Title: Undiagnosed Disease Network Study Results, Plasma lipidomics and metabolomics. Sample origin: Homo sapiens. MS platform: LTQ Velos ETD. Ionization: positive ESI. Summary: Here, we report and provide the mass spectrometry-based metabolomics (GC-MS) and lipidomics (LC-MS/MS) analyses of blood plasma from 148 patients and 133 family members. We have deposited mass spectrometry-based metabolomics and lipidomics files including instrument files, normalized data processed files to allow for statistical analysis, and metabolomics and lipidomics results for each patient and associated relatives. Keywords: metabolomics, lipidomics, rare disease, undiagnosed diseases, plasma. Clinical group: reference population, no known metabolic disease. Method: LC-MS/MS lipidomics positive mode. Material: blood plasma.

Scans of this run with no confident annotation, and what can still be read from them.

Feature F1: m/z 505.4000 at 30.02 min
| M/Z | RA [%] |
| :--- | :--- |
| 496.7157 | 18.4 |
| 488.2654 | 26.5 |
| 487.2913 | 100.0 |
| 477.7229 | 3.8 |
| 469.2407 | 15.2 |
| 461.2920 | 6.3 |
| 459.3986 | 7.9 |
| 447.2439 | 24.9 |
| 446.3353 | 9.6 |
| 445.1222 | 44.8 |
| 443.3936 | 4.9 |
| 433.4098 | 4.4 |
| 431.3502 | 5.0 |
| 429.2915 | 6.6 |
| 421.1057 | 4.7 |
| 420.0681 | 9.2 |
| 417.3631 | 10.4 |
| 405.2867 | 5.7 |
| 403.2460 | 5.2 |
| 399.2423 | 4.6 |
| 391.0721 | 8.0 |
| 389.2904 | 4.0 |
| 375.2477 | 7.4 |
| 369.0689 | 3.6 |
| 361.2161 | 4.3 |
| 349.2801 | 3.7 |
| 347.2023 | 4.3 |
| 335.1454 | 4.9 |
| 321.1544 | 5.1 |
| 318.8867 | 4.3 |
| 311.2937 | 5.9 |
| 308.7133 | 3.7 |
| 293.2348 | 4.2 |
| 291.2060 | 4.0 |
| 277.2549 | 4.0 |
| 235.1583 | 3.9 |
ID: Ion formula probably C30H53N2O4+. This scan alone may not settle the call.

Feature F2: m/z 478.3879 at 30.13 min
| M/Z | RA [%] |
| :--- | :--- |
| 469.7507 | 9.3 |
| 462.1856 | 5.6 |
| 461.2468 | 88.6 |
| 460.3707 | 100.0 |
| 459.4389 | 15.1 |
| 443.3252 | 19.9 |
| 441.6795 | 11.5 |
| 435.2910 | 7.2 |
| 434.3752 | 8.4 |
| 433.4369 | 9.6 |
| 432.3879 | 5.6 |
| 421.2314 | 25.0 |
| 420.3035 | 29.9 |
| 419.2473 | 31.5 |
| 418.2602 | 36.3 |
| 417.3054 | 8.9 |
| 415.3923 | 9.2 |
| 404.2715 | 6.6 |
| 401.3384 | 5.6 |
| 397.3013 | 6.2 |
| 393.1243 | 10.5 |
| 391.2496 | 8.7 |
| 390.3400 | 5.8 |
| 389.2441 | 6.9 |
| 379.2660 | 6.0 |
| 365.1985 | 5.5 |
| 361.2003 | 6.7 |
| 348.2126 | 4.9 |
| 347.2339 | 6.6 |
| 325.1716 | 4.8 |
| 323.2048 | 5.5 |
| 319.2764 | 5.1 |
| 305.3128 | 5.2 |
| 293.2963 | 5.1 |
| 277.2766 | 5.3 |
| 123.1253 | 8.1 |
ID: Ion formula probably C29H52NO4+.

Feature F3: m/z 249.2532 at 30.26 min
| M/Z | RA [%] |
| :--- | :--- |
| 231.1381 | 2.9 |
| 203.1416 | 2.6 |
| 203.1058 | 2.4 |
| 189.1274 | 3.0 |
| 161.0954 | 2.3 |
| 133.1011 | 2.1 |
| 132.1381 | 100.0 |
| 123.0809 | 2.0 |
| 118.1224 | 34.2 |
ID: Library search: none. No formula scored well. By mass alone: 132.1381 C7H18NO+, 118.1224 C6H16NO+.

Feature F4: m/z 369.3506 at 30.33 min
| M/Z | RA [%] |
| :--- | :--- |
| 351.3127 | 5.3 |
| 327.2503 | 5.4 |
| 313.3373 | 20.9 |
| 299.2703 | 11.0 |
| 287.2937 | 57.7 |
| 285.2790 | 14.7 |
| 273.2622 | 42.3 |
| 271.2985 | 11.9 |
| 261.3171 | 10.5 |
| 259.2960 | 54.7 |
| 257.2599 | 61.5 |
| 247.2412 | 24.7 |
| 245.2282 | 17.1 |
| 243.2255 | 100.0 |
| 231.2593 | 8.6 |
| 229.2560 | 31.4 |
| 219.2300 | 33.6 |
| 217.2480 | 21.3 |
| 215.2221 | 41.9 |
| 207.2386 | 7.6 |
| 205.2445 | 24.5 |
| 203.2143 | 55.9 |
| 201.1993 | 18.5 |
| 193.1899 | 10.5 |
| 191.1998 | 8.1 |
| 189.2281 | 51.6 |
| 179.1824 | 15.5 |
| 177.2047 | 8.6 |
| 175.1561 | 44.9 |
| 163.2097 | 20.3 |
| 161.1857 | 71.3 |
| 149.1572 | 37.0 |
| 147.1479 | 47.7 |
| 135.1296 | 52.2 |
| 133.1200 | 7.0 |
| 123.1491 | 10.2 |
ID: Ion formula C27H45+; adduct and structure open. This scan alone may not settle the call. Much of the strong signal is not assigned to this ion.

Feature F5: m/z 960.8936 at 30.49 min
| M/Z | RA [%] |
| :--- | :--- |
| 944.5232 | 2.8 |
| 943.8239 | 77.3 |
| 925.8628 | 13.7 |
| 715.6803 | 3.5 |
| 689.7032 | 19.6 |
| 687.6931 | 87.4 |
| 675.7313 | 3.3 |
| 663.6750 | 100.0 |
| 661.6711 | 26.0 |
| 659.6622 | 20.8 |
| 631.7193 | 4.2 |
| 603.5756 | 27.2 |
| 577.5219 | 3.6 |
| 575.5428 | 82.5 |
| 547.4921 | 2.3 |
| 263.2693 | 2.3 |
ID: Ion formula probably C61H118NO6+.

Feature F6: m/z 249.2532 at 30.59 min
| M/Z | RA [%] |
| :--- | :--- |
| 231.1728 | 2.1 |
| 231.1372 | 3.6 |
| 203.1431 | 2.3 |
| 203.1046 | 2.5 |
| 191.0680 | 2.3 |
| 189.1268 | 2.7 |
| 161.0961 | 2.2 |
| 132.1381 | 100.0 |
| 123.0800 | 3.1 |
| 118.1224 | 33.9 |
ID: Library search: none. No formula scored well. By mass alone: 132.1381 C7H18NO+, 118.1224 C6H16NO+.

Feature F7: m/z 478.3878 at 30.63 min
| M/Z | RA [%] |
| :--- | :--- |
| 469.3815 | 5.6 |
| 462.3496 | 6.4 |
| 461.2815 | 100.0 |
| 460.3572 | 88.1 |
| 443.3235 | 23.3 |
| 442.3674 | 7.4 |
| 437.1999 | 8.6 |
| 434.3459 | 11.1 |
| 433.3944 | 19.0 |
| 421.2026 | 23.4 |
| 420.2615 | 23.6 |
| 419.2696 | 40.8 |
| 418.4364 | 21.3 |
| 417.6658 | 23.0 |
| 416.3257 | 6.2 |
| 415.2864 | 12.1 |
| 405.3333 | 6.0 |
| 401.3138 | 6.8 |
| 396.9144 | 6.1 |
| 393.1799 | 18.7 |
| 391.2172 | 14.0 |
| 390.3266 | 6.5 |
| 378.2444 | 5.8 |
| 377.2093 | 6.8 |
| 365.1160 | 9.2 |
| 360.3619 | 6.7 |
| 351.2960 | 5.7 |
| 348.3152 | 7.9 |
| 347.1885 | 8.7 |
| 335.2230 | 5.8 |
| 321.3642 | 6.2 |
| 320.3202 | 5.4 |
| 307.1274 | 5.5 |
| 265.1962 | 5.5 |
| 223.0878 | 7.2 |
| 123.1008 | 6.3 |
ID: Ion formula probably C29H52NO4+. This scan alone may not settle the call.

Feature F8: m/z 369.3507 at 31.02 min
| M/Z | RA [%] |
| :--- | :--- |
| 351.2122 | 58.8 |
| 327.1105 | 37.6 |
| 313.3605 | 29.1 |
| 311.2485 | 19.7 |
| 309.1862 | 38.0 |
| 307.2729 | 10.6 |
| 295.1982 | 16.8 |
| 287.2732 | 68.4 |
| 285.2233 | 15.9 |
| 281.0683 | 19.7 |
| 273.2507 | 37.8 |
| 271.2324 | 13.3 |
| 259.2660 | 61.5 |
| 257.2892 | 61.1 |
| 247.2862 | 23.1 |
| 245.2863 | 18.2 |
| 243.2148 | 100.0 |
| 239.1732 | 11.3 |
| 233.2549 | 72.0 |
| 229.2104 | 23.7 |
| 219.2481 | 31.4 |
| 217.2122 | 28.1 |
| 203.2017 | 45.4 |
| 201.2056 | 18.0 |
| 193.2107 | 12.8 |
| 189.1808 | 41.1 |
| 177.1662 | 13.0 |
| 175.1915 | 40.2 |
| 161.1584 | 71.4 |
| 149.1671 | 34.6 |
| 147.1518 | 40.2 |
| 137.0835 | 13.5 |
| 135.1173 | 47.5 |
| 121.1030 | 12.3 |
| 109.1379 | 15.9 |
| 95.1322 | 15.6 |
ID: Ion formula C27H45+; adduct and structure open. This scan alone may not settle the call. Much of the strong signal is not assigned to this ion.

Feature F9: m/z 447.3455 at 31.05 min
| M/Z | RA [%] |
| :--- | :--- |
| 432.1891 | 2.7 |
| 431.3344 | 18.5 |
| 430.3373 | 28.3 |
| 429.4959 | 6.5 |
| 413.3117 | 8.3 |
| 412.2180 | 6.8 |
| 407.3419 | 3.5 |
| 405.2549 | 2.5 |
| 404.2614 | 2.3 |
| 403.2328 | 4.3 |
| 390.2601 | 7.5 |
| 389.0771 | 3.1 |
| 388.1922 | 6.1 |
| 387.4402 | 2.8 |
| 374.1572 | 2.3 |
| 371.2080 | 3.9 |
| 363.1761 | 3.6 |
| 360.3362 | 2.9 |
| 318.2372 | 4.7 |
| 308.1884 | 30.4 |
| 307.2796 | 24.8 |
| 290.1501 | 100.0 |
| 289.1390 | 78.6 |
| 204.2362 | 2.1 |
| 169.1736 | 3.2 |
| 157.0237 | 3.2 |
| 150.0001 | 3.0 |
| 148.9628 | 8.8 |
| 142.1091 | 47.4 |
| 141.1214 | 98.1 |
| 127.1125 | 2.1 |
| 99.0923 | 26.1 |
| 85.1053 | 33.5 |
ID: Ion formula probably C28H47O4+. Much of the strong signal is not assigned to this ion.

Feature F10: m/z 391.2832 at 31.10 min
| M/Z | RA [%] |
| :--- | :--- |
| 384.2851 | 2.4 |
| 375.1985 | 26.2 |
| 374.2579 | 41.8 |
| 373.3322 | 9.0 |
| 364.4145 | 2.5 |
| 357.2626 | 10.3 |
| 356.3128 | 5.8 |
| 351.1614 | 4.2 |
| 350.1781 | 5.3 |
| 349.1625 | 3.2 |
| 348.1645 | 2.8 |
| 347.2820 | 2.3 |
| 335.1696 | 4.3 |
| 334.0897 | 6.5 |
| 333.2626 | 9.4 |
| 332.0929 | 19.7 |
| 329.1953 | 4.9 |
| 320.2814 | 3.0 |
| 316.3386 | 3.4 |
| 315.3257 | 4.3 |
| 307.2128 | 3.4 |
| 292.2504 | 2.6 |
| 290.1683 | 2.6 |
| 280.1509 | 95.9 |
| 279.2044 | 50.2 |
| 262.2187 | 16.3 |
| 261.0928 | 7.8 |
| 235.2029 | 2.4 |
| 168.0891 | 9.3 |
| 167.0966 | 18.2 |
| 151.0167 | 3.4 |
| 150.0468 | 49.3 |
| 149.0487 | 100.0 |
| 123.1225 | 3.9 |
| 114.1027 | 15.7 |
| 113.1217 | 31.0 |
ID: Ion formula probably C24H39O4+. This scan alone may not settle the call. Much of the strong signal is not assigned to this ion.

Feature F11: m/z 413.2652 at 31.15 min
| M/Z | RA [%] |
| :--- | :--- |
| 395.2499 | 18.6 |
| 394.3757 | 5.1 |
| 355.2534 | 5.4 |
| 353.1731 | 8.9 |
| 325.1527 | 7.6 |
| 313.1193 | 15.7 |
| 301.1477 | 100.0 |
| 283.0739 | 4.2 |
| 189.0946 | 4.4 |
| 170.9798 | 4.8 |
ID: Ion formula probably C24H38NaO4+. This scan alone may not settle the call.

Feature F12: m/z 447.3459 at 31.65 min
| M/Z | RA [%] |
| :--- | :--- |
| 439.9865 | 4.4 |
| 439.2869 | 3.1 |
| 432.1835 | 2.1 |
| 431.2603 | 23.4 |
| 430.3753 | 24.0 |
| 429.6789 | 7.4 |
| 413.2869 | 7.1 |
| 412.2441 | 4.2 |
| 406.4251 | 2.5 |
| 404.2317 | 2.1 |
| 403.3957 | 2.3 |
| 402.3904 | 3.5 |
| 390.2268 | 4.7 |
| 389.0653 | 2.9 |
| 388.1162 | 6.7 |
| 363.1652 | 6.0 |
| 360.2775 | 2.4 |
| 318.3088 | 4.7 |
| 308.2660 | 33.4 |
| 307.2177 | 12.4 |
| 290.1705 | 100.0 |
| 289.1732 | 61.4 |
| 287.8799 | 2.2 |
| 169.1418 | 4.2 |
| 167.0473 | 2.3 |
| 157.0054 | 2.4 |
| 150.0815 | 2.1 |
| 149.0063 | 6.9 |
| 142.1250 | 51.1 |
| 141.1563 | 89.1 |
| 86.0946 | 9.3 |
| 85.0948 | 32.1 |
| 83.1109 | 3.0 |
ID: Ion formula probably C28H47O4+. This scan alone may not settle the call. Much of the strong signal is not assigned to this ion.

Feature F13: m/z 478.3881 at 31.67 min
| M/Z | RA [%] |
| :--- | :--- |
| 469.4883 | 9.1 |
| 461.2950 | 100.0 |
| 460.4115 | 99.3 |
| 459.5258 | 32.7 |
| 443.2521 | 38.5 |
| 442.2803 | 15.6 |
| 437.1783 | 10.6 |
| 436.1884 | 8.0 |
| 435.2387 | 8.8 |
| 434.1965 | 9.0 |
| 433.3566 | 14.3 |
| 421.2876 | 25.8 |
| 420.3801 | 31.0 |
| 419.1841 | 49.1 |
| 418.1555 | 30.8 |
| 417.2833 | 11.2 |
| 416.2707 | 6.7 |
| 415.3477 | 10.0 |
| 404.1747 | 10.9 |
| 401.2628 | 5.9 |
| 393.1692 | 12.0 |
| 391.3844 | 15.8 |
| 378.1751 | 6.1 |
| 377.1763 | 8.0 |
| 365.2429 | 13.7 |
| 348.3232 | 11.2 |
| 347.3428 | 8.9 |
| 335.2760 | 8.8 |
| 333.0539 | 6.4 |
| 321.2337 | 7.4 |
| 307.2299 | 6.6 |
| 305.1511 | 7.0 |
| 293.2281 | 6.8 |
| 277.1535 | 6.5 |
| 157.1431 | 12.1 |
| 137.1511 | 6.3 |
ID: Ion formula probably C29H52NO4+.

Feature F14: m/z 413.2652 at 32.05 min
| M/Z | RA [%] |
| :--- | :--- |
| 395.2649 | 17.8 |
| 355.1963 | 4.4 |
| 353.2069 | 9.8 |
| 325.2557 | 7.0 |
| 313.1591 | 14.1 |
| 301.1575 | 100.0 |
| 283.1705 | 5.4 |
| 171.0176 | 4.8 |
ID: Ion formula C24H38NaO4+; adduct and structure open. This ion alone may not settle the call.

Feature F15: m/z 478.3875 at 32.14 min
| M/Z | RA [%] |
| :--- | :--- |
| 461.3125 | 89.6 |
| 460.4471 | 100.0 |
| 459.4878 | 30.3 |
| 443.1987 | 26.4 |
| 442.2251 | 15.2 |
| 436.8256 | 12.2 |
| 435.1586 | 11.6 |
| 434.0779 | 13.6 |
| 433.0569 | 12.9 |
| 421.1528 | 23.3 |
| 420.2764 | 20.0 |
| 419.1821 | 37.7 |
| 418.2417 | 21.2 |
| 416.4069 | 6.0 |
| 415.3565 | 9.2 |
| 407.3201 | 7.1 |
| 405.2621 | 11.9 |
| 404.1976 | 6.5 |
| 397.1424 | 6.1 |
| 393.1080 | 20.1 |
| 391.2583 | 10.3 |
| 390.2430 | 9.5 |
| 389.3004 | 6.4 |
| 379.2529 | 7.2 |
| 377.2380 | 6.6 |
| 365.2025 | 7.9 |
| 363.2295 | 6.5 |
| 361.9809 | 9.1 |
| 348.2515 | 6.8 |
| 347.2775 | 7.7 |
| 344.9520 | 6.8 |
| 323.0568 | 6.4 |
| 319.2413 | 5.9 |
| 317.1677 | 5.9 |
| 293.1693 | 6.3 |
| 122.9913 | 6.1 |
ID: Ion formula probably C29H52NO4+. This scan alone may not settle the call.

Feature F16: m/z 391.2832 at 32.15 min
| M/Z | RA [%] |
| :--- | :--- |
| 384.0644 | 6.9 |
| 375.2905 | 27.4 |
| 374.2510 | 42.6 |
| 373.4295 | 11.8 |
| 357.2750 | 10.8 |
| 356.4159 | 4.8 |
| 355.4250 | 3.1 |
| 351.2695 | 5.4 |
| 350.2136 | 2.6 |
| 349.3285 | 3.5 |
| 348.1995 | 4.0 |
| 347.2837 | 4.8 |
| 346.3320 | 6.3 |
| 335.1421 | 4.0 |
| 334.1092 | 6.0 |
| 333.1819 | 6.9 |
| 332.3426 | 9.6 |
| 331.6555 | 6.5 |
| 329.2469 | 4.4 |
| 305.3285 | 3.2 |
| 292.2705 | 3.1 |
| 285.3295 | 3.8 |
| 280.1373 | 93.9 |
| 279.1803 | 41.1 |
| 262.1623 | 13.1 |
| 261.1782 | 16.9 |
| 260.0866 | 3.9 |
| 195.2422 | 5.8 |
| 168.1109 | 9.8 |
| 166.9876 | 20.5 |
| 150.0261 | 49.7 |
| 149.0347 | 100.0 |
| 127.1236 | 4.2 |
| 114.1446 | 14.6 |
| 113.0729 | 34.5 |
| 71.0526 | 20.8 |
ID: Ion formula probably C24H39O4+. This scan alone may not settle the call. Much of the strong signal is not assigned to this ion.
